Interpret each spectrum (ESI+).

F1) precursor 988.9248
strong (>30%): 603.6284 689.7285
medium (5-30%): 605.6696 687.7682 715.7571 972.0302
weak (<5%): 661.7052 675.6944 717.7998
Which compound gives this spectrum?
Best ion formula, uncertain: C63H122NO6+. This scan alone may not settle the call. RT = 31.3 min

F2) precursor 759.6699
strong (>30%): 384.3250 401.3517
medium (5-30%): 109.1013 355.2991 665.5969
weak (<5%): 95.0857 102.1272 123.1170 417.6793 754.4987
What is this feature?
Fragments with one fitting formula: 109.1013 C8H13+. Formula candidates: C44H92N2O5P+ (score 0.13, explains 67%). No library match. RT = 31.3 min

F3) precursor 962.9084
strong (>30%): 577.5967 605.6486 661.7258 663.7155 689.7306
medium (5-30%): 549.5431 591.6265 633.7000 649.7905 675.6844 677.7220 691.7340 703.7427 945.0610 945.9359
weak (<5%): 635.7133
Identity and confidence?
Best ion formula, uncertain: C61H120NO6+. RT = 31.3 min

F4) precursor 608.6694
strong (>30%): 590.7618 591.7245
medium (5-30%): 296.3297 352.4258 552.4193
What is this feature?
Likely inorganic or metal-containing ion. (p = 0.80). RT = 31.4 min

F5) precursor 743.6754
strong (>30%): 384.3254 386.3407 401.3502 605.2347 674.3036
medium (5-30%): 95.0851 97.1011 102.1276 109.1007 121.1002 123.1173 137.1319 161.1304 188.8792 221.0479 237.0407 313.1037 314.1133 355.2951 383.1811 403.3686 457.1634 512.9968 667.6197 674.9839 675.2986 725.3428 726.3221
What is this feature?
Fragments with one fitting formula: 137.1319 C10H17+, 123.1173 C9H15+, 121.1002 C9H13+, 109.1007 C8H13+, 102.1276 C6H16N+, 97.1011 C7H13+, 95.0851 C7H11+. No confident formula. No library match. RT = 31.4 min

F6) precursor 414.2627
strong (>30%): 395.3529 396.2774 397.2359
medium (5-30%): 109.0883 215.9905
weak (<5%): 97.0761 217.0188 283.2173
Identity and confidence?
The ion is C25H36NO4+. This scan alone may not settle the call. RT = 31.5 min

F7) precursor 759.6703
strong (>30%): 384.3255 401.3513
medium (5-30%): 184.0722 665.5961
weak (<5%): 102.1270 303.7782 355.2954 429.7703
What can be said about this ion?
Formula candidates: C44H92N2O5P+ (score 0.20, explains 64%). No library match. RT = 31.5 min

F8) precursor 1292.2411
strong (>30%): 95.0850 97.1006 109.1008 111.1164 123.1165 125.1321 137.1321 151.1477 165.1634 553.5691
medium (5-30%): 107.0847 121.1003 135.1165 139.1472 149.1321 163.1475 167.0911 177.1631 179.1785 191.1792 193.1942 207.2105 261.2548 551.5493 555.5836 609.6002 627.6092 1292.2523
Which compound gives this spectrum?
Fragments with one fitting formula: 165.1634 C12H21+, 163.1475 C12H19+, 151.1477 C11H19+, 149.1321 C11H17+, 139.1472 C10H19+, 137.1321 C10H17+, 135.1165 C10H15+, 125.1321 C9H17+, 123.1165 C9H15+, 121.1003 C9H13+, 111.1164 C8H15+, 109.1008 C8H13+, 107.0847 C8H11+, 97.1006 C7H13+, 95.0850 C7H11+. No confident formula. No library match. RT = 31.5 min

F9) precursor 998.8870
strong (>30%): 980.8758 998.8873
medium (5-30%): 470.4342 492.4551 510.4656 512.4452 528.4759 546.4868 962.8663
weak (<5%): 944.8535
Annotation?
Precursor loses H2O to 980.8758, 2 H2O to 962.8663. No confident formula. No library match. RT = 31.5 min

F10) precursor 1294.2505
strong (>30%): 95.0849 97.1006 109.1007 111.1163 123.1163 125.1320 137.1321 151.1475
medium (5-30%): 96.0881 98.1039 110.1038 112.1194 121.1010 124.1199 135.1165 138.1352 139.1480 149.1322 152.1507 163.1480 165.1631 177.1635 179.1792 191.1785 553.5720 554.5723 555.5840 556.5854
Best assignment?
Fragments with one fitting formula: 165.1631 C12H21+, 163.1480 C12H19+, 151.1475 C11H19+, 149.1322 C11H17+, 139.1480 C10H19+, 137.1321 C10H17+, 135.1165 C10H15+, 125.1320 C9H17+, 123.1163 C9H15+, 121.1010 C9H13+, 111.1163 C8H15+, 109.1007 C8H13+, 97.1006 C7H13+, 95.0849 C7H11+. No confident formula. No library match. RT = 31.5 min

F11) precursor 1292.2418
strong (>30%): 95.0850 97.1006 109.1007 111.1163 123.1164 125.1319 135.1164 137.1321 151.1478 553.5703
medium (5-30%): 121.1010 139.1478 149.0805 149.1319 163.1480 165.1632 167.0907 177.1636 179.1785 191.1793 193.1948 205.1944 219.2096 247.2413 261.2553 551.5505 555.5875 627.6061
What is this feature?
Fragments with one fitting formula: 165.1632 C12H21+, 163.1480 C12H19+, 151.1478 C11H19+, 149.1319 C11H17+, 139.1478 C10H19+, 137.1321 C10H17+, 135.1164 C10H15+, 125.1319 C9H17+, 123.1164 C9H15+, 121.1010 C9H13+, 111.1163 C8H15+, 109.1007 C8H13+, 97.1006 C7H13+, 95.0850 C7H11+. No confident formula. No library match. RT = 31.7 min

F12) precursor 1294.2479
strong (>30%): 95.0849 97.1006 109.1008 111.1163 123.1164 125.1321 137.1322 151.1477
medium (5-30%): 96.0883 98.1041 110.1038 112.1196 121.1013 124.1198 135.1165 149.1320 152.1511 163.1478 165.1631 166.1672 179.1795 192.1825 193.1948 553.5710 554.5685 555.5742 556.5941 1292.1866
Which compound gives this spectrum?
Fragments with one fitting formula: 165.1631 C12H21+, 163.1478 C12H19+, 151.1477 C11H19+, 149.1320 C11H17+, 137.1322 C10H17+, 135.1165 C10H15+, 125.1321 C9H17+, 123.1164 C9H15+, 121.1013 C9H13+, 111.1163 C8H15+, 109.1008 C8H13+, 97.1006 C7H13+, 95.0849 C7H11+. No confident formula. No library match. RT = 31.7 min

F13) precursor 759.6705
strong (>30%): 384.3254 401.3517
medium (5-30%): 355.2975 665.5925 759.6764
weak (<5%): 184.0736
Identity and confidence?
Formula candidates: C44H92N2O5P+ (score 0.16, explains 76%). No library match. RT = 31.8 min

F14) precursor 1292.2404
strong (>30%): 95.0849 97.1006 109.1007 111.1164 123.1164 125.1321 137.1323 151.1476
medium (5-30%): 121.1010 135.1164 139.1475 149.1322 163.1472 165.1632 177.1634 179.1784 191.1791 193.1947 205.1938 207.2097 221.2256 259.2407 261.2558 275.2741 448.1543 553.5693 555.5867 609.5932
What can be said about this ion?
Fragments with one fitting formula: 165.1632 C12H21+, 163.1472 C12H19+, 151.1476 C11H19+, 149.1322 C11H17+, 139.1475 C10H19+, 137.1323 C10H17+, 135.1164 C10H15+, 125.1321 C9H17+, 123.1164 C9H15+, 121.1010 C9H13+, 111.1164 C8H15+, 109.1007 C8H13+, 97.1006 C7H13+, 95.0849 C7H11+. No confident formula. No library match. RT = 31.8 min

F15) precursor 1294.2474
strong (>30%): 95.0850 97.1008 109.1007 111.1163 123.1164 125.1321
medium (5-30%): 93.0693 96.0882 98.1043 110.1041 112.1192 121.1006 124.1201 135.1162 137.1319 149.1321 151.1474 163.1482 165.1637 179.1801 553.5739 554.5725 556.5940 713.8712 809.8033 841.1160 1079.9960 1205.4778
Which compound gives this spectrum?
Fragments with one fitting formula: 165.1637 C12H21+, 163.1482 C12H19+, 151.1474 C11H19+, 149.1321 C11H17+, 137.1319 C10H17+, 135.1162 C10H15+, 125.1321 C9H17+, 123.1164 C9H15+, 121.1006 C9H13+, 111.1163 C8H15+, 109.1007 C8H13+, 97.1008 C7H13+, 95.0850 C7H11+, 93.0693 C7H9+. No confident formula. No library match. RT = 31.8 min

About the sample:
Source given for the study: soil microbial community
Instrument: LTQ Orbitrap Velos Pro
Preparation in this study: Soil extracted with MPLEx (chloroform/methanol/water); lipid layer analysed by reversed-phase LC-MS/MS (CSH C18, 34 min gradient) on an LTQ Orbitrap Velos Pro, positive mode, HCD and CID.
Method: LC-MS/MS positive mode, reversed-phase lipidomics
Treatment: rewetting with water to 19% gravimetric water
Material: arid grassland soil
Time: 180 min after wet-up
Study: Influence of drought and wet-up on the soil lipidome (PNNL Soils SFA)
MassIVE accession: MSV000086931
